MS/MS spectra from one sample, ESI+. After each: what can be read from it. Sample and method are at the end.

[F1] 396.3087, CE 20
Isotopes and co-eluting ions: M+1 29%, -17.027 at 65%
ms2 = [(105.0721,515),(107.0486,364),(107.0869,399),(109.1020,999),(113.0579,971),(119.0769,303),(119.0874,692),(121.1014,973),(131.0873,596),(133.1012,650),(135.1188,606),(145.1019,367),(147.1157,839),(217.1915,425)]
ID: Best ion formula, uncertain: C23H42NO4+. This scan alone may not settle the call. Eluted at 141 s.

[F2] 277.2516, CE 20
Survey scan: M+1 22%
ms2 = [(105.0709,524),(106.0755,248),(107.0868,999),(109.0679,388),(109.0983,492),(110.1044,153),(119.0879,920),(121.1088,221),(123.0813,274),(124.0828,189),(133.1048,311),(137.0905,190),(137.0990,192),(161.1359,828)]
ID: Ion formula C19H33O+; adduct and structure open. Much of the strong signal is not assigned to this ion. Eluted at 141 s.

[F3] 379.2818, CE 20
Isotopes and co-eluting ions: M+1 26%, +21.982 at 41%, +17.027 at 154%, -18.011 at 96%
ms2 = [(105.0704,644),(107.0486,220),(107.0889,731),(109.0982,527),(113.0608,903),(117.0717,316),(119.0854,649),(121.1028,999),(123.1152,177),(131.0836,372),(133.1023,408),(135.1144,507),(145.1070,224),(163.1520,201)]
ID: Best ion formula, uncertain: C23H39O4+. This ion alone may not settle the call. Much of the strong signal is not assigned to this ion. Eluted at 142 s.

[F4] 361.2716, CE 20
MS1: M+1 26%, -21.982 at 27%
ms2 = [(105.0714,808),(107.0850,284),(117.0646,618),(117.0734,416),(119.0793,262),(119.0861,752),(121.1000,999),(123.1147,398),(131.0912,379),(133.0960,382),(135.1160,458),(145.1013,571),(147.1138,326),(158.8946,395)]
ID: Low-mass fragments fit 145.1013 C11H13+, 119.0861 C9H11+, 107.0850 C8H11+. No confident formula. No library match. Eluted at 142 s.

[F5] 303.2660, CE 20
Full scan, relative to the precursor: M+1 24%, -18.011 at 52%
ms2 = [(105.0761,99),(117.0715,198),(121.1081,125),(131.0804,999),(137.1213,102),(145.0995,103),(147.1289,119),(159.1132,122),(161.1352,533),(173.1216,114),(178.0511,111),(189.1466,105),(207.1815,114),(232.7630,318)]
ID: No confident formula. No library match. Eluted at 142 s.

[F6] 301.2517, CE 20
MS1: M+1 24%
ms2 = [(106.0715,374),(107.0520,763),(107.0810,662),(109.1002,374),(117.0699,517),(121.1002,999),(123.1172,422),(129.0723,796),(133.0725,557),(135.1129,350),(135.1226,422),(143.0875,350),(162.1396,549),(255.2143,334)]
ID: Best ion formula, uncertain: C21H33O+. Much of the strong signal is not assigned to this ion. Eluted at 143 s.

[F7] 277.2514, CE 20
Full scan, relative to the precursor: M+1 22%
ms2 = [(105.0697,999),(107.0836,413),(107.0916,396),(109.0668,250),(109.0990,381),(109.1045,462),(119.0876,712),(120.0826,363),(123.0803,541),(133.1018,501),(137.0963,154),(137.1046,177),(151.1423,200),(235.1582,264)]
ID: Low-mass fragments fit 133.1018 C10H13+, 105.0697 C8H9+. No confident formula. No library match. Eluted at 143 s.

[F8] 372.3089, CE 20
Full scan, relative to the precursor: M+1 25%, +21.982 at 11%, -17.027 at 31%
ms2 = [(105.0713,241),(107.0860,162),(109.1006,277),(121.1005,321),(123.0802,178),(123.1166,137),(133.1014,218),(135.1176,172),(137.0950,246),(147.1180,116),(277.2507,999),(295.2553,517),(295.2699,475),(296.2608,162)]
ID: Ion formula C21H42NO4+; adduct and structure open. This scan alone may not settle the call. Eluted at 143 s.

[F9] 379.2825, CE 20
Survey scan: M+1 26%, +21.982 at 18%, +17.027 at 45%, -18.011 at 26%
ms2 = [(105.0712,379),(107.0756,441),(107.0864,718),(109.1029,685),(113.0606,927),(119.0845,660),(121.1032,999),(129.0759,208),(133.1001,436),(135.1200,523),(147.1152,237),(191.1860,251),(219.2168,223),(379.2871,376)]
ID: Best ion formula, uncertain: C21H40NaO4+. This ion alone may not settle the call. Eluted at 143 s.

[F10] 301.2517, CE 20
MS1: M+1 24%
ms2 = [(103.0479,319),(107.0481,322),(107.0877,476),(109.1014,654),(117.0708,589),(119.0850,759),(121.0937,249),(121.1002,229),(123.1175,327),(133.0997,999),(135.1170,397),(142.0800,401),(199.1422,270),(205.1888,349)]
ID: Ion formula C21H33O+; adduct and structure open. Much of the strong signal is not assigned to this ion. Eluted at 144 s.

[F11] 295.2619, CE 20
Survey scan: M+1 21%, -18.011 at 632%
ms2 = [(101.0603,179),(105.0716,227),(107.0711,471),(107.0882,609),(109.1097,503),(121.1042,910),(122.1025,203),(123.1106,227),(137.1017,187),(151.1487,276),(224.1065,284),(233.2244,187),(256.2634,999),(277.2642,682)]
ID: Best ion formula, uncertain: C19H35O2+. Much of the strong signal is not assigned to this ion. Eluted at 144 s.

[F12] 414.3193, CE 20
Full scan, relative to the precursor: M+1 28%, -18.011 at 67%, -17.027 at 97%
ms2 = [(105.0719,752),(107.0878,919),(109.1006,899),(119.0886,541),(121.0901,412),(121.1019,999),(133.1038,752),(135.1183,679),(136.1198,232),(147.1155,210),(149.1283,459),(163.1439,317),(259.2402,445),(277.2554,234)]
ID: Best ion formula, uncertain: C23H44NO5+. Much of the strong signal is not assigned to this ion. Eluted at 144 s.

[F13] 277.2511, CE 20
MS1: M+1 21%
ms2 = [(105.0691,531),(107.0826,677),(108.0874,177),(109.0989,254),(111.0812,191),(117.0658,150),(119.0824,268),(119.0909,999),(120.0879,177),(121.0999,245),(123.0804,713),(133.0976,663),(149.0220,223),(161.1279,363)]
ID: Best ion formula, uncertain: C19H33O+. Much of the strong signal is not assigned to this ion. Eluted at 144 s.

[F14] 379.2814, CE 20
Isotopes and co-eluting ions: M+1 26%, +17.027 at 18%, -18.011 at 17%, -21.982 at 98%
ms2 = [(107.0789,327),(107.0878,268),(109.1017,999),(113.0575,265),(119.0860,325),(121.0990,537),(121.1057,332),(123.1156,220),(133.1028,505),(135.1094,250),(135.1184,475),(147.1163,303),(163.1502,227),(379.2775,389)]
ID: Best ion formula, uncertain: C23H39O4+. This scan alone may not settle the call. Much of the strong signal is not assigned to this ion. Eluted at 145 s.

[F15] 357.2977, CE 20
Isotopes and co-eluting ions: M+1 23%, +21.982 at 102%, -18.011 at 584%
ms2 = [(103.0390,87,"C4H7O3+"),(107.0815,319),(107.0882,117),(109.1013,999,"C8H13+"),(110.1010,130),(111.1186,101),(121.1015,445),(123.1166,354),(135.1181,353),(136.1167,92),(137.1366,50),(149.1390,113),(150.1351,83),(279.2625,90)]
ID: Best ion formula, uncertain: C21H41O4+. This ion alone may not settle the call. Eluted at 145 s.

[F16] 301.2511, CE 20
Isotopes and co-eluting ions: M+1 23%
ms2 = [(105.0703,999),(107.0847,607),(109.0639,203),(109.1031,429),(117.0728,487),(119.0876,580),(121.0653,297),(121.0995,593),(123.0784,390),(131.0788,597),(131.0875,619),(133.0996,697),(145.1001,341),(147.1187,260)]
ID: Best ion formula, uncertain: C21H33O+. This scan alone may not settle the call. Much of the strong signal is not assigned to this ion. Eluted at 145 s.

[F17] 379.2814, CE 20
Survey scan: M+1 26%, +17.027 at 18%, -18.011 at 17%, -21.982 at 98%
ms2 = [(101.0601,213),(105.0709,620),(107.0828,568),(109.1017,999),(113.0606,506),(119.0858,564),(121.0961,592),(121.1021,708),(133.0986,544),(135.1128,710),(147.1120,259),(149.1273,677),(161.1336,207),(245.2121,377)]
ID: Best ion formula, uncertain: C23H39O4+. This scan alone may not settle the call. Much of the strong signal is not assigned to this ion. Eluted at 145 s.

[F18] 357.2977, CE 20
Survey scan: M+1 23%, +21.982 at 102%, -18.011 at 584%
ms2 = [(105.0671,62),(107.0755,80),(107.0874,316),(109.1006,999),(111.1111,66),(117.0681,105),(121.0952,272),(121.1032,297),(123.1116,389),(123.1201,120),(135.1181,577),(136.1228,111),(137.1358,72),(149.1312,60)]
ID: Likely formula C21H40O4 ([M+H]+, ion C21H41O4+). Much of the strong signal is not assigned to this ion. Eluted at 146 s.

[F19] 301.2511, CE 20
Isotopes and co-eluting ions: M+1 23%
ms2 = [(105.0693,999,"C8H9+"),(107.0861,635,"C8H11+"),(109.0665,195),(109.1023,483),(117.0710,334),(119.0855,672,"C9H11+"),(121.0624,236),(121.1007,541),(123.0808,262,"C8H11O+"),(131.0852,688,"C10H11+"),(133.1013,481,"C10H13+"),(135.1166,305),(145.1008,472,"C11H13+"),(159.1161,188,"C12H15+")]
ID: Best ion formula, uncertain: C21H33O+. This scan alone may not settle the call. Eluted at 146 s.

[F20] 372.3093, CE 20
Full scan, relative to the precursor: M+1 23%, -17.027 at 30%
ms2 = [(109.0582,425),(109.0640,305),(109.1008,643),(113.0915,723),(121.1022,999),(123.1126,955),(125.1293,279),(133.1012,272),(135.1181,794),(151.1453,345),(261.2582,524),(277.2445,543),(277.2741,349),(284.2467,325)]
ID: Best ion formula, uncertain: C21H42NO4+. Much of the strong signal is not assigned to this ion. Eluted at 146 s.

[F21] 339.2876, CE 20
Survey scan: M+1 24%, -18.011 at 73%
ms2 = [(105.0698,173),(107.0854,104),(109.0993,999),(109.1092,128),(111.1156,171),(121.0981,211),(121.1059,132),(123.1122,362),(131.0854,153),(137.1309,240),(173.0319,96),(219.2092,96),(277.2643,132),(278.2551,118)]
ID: Best ion formula, uncertain: C21H39O3+. Much of the strong signal is not assigned to this ion. Eluted at 147 s.

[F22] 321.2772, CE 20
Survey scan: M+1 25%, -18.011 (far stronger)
ms2 = [(105.0699,450,"C8H9+"),(107.0861,725,"C8H11+"),(109.1031,999),(113.0595,861,"C6H9O2+"),(119.0878,419),(121.1006,668),(123.1155,195),(131.0834,538),(135.1166,460),(137.1310,199),(145.1062,399),(147.1189,204),(149.1320,409,"C11H17+"),(159.1166,208,"C12H15+")]
ID: Ion formula C21H37O2+; adduct and structure open. This scan alone may not settle the call. Eluted at 147 s.
Chance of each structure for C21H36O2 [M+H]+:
  pregnanediol, CC(O)C1CCC2C3CCC4CC(O)CCC4(C)C3CCC12C: 0.30
  COC1CC2(C)C(CCC3C4CCC(C)C4(C)CCC32)CC1O: 0.10
  CCC1CCC2C3CCC4CCCC(O)(O)C4(C)C3CCC12C: 0.04
  none of these: 0.56

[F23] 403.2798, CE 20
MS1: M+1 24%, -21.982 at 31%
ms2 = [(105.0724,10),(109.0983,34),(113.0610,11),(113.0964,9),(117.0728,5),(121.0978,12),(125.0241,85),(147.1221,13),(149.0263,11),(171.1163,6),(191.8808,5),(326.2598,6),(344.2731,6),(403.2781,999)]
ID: Low-mass fragments fit 171.1163 C13H15+, 125.0241 C6H5O3+, 113.0964 C7H13O+. Candidate ion formulas, none certain: C23H40NaO4+, score 0.42. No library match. Eluted at 147 s.

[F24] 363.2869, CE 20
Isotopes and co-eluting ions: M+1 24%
ms2 = [(105.0694,388,"C8H9+"),(107.0860,381,"C8H11+"),(109.1003,314,"C8H13+"),(117.0710,287),(119.0859,395,"C9H11+"),(121.1015,999),(123.0794,181,"C8H11O+"),(131.0849,587,"C10H11+"),(133.1009,332,"C10H13+"),(135.1176,260),(145.1001,430),(159.1152,277),(173.1324,182,"C13H17+"),(285.2576,195,"C21H33+ (loss of C2H6O3)")]
ID: Best ion formula, uncertain: C23H39O3+. Eluted at 147 s.

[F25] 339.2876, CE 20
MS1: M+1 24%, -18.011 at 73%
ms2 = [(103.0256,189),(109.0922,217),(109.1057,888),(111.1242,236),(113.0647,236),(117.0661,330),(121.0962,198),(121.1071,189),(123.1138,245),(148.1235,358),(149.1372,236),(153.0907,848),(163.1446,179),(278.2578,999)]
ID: Best ion formula, uncertain: C21H39O3+. This scan alone may not settle the call. Much of the strong signal is not assigned to this ion. Eluted at 147 s.

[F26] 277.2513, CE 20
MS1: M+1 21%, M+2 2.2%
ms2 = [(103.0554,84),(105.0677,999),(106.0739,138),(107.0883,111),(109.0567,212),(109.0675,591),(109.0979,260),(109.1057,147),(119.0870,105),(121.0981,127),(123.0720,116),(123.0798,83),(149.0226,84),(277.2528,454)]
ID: Best ion formula, uncertain: C19H33O+. This scan alone may not settle the call. Much of the strong signal is not assigned to this ion. Eluted at 149 s.

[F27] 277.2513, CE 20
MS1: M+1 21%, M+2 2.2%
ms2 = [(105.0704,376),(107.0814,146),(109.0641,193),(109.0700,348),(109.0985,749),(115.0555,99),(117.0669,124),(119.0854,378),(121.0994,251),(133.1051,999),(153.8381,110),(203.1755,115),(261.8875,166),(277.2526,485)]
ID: Best ion formula, uncertain: C19H33O+. Much of the strong signal is not assigned to this ion. Eluted at 150 s.

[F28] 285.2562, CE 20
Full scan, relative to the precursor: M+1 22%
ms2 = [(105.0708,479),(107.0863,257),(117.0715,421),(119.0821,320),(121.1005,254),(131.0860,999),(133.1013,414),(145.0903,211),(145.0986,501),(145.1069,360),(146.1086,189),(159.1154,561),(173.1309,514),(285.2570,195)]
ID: Ion formula C21H33+; adduct and structure open. This ion alone may not settle the call. Eluted at 150 s.

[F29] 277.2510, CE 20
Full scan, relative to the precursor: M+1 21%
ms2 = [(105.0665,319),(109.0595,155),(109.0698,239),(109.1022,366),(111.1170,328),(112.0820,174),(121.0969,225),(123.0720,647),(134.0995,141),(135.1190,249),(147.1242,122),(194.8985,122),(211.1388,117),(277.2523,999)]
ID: Best ion formula, uncertain: C19H33O+. This scan alone may not settle the call. Much of the strong signal is not assigned to this ion. Eluted at 151 s.

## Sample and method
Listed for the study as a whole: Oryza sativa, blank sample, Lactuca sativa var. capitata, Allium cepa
MS platform: Waters Xevo G2 Q-Tof
This injection: organism: Persea americana; tissue: fruit storage parenchyma(fruit flesh)
Title: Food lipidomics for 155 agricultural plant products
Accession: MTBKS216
